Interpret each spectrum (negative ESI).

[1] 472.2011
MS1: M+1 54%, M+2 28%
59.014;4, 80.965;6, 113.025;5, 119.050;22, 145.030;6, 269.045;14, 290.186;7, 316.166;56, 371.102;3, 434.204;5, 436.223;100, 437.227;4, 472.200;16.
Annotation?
[M+Cl]- of C25H31N3O4; best candidate, uncertain: Dicoumaroyl Spermidine, O=C(C=Cc1ccc(O)cc1)NCCCCNCCCNC(=O)C=Cc1ccc(O)cc1. Confidence 0.67. Retention time: 216 s. Collision energy 30.
Possible structures for C25H31N3O4 [M+Cl]- (probability): 0.67 Dicoumaroyl Spermidine, O=C(C=Cc1ccc(O)cc1)NCCCCNCCCNC(=O)C=Cc1ccc(O)cc1; 0.07 NCCCNCCCCN(C(=O)C=Cc1ccc(O)cc1)C(=O)C=Cc1ccc(O)cc1; 0.03 NCCCCNCCCN(C(=O)C=Cc1ccc(O)cc1)C(=O)C=Cc1ccc(O)cc1; 0.23 not listed
Peaks: m/z 59.014 C2H3O2-; m/z 113.025 C5H5O3-; m/z 119.050 C8H7O-; m/z 145.030 C9H5O2-; m/z 269.045 C12H12ClNO4-•; m/z 290.186 C16H24N3O2-; m/z 316.166 C17H22N3O3-; m/z 436.223 C25H30N3O4-; m/z 472.200 precursor

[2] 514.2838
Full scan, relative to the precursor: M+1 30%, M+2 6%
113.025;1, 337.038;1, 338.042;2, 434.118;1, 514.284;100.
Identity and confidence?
Ion formula probably C26H44NO7S-. A better scan would help confirm this. Retention time: 218 s. Collision energy 30.

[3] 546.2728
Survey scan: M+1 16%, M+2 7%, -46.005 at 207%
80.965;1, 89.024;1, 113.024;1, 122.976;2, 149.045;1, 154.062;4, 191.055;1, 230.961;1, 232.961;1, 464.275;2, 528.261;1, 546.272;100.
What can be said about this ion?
Ion formula probably C26H44NO9S-. This ion alone may not settle the call. Retention time: 225 s. Collision energy 30.

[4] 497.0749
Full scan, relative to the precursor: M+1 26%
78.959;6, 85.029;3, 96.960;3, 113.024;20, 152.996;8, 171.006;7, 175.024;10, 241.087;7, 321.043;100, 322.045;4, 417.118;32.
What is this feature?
Ion C21H21O12S-, likely [M-H]- of C21H22O12S; structure open. Confidence 0.89. Retention time: 220 s. Collision energy 30.
Peaks: m/z 113.024 C5H5O3-; m/z 175.024 C6H7O6-; m/z 241.087 C15H13O3-; m/z 321.043 C15H13O6S-; m/z 417.118 C21H21O9-

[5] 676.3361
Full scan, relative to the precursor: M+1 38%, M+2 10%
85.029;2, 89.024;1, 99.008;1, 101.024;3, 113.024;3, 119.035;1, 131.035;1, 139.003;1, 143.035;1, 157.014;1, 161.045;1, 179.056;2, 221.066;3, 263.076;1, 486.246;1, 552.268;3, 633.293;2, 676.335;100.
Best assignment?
Unknown. Retention time: 225 s. Collision energy 30.

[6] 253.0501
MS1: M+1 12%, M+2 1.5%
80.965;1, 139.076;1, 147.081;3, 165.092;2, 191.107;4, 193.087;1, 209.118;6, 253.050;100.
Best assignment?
Likely inorganic or metal-containing ion. A better scan would help confirm this. Confidence 0.78. Retention time: 220 s. Collision energy 30.

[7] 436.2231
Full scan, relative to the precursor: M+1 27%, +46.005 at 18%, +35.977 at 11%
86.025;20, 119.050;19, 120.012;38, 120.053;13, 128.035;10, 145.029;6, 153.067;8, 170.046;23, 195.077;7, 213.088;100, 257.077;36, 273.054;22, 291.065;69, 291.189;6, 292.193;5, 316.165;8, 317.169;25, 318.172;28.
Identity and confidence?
[M-H]- of C25H31N3O4; probably Dicoumaroyl Spermidine, O=C(C=Cc1ccc(O)cc1)NCCCCNCCCNC(=O)C=Cc1ccc(O)cc1 or a near isomer. This ion alone may not settle the call. Confidence 0.71. Retention time: 215 s. Collision energy 30.
Peaks: m/z 86.025 C3H4NO2-; m/z 119.050 C8H7O-; m/z 128.035 C5H6NO3-; m/z 145.029 C9H5O2-; m/z 153.067 C7H9N2O2-; m/z 170.046 C7H8NO4-; m/z 195.077 C9H11N2O3-; m/z 213.088 C9H13N2O4-; m/z 291.065 C18H11O4-; m/z 316.165 C17H22N3O3-

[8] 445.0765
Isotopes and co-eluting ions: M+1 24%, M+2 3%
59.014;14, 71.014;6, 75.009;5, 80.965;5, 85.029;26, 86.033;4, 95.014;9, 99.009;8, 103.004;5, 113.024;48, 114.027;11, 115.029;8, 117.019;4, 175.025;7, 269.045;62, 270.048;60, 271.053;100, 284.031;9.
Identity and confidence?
Ion formula C21H17O11-; adduct and structure open. Much of the strong signal is not assigned to this ion. Retention time: 225 s. Collision energy 30.

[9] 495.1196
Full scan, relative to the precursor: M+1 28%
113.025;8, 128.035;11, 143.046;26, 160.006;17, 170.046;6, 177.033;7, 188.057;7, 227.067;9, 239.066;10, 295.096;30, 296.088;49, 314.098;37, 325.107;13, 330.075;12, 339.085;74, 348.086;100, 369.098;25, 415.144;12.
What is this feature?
Unassigned. Retention time: 215 s. Collision energy 30.

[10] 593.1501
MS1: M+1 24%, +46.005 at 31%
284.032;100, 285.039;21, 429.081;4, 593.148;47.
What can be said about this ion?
Ion C27H29O15-, likely [M-H]- of C27H30O15; structure open. Class: Flavonoids. Confidence 0.99. Retention time: 217 s. Collision energy 30.
Possible structures for C27H30O15 [M-H]- (probability): 0.12 Kaempferol-7-O-neohesperidoside, CC1OC(OC2C(Oc3c(-c4ccc(O)cc4)oc4cc(O)cc(O)c4c3=O)OC(CO)C(O)C2O)C(O)C(O)C1O; 0.04 Veronicastroside, CC1OC(OC2C(Oc3cc(O)c4c(=O)cc(-c5ccc(O)c(O)c5)oc4c3)OC(CO)C(O)C2O)C(O)C(O)C1O; 0.84 not listed
Peaks: m/z 284.032 C15H8O6-•; m/z 285.039 C15H9O6-; m/z 593.148 precursor

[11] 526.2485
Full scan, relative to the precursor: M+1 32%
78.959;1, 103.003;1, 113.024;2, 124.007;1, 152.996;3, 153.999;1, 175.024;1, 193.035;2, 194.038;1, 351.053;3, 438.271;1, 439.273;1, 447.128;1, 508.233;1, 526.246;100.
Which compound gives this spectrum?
No annotation. Retention time: 224 s. Collision energy 30.

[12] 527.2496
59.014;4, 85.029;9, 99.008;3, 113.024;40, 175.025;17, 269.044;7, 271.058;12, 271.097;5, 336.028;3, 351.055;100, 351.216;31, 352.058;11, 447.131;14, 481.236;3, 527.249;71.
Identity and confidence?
Ion formula probably C26H39O11-. This ion alone may not settle the call. The spectrum may be mixed. Retention time: 218 s. Collision energy 30.

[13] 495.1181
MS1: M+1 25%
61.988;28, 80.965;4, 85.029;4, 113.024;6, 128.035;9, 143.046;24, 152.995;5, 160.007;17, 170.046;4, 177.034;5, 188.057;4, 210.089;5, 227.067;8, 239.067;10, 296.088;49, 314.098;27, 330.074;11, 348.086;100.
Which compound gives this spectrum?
Tentative formulas, best first: C20H23N4O9S- (score 0.31, explains 91%). Retention time: 223 s. Collision energy 30.

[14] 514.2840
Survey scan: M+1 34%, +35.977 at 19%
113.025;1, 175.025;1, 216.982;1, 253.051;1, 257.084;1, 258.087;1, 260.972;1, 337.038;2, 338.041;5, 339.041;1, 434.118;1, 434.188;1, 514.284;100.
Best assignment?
Ion formula probably C26H44NO7S-. A better scan would help confirm this. Retention time: 222 s. Collision energy 30.

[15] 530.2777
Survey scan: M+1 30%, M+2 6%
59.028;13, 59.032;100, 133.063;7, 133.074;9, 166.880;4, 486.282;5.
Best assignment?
Ion formula probably C26H44NO8S-. A better scan would help confirm this. Much of the strong signal is not assigned to this ion. Retention time: 226 s. Collision energy 30.

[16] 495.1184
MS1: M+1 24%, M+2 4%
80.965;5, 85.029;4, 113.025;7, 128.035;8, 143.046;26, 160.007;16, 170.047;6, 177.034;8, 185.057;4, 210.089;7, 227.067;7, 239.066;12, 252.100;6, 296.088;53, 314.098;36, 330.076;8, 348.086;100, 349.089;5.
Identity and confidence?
No confident match or formula. Retention time: 219 s. Collision energy 30.

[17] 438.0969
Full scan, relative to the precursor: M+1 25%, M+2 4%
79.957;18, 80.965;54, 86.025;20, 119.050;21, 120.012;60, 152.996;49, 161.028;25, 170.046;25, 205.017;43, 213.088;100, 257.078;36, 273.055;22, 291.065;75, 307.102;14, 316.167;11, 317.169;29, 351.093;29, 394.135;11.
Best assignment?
Tentative formulas, best first: C18H20N3O8S- (score 0.77, explains 72%). If right, neutral C18H21N3O8S, [M-H]-. Under C18H20N3O8S-: assigned ions: 291.065 C10H15N2O6S-, 273.055 C10H13N2O5S-, 257.078 C10H13N2O6-, 213.088 C9H13N2O4-, 205.017 C7H9O5S-, 170.046 C7H8NO4-, 161.028 C6H9O3S-, 120.012 C3H6NO2S-, 119.050 C8H7O-, 86.025 C3H4NO2-, 80.965 HO3S-. Retention time: 218 s. Collision energy 30.

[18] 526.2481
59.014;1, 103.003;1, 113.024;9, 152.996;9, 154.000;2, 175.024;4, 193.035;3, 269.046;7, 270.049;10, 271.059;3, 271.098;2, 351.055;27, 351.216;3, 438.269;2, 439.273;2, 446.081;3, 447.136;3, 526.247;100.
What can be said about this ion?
No confident match or formula. Retention time: 218 s. Collision energy 30.

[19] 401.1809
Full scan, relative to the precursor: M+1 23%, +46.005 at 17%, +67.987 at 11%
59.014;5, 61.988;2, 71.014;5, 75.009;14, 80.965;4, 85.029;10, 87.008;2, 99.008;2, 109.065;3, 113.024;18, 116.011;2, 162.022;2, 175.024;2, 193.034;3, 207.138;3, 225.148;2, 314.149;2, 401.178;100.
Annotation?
Unassigned. Retention time: 219 s. Collision energy 30.

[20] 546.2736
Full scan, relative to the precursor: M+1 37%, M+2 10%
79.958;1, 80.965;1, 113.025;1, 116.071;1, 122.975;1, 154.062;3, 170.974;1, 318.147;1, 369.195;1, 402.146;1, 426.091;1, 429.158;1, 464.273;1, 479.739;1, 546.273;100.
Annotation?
Ion formula probably C26H44NO9S-. This ion alone may not settle the call. Retention time: 221 s. Collision energy 30.

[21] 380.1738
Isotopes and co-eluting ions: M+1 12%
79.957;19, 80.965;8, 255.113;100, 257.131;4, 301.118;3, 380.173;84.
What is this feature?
Tentative formulas, best first: C16H30NO7S- (score 0.42, explains 78%); C18H27N3O4P- (score 0.19, explains 69%). Retention time: 217 s. Collision energy 30.

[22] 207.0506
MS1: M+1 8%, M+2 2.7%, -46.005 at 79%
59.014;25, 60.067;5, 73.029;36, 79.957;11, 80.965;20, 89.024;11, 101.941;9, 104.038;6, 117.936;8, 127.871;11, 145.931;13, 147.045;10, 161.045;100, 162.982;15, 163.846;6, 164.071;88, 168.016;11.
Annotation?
Ion formula C7H11O7-; adduct and structure open. Much of the strong signal is not assigned to this ion. Retention time: 218 s. Collision energy 30.

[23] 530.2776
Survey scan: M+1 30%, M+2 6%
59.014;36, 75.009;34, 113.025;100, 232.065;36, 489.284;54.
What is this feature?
Ion C26H44NO8S-, likely [M-H]- of C26H45NO8S; structure open. A better scan would help confirm this. Confidence 0.71. Retention time: 226 s. Collision energy 30.
Peaks: m/z 59.014 C2H3O2-; m/z 75.009 C2H3O3-; m/z 113.025 C5H5O3-; m/z 232.065 C9H14NO4S-

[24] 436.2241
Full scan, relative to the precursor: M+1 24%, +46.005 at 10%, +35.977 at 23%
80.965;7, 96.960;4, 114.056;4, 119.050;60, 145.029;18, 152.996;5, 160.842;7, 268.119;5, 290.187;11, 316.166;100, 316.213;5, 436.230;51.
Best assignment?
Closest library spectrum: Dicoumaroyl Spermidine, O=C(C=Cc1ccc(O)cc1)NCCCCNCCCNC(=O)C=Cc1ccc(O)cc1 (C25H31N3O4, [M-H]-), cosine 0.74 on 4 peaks; too weak to name it. Retention time: 218 s. Collision energy 30.

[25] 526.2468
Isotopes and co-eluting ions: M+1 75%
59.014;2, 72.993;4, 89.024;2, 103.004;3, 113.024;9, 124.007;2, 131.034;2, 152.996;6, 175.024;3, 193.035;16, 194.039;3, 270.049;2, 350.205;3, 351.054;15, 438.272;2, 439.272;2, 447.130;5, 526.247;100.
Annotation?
Not annotated. Retention time: 222 s. Collision energy 30.

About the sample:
Species: Mus musculus
Instrument: Thermo Orbitrap Exploris 120
Preparation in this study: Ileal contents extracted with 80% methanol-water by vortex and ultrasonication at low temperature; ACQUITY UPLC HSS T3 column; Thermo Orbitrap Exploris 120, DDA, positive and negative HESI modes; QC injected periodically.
Run details: dose: 24 mg/kg; extract: 80% methanol-water; material: ileal contents; treatment: sodium fluoride (gavage); strain: C57BL/6J; time: 8 weeks
Study: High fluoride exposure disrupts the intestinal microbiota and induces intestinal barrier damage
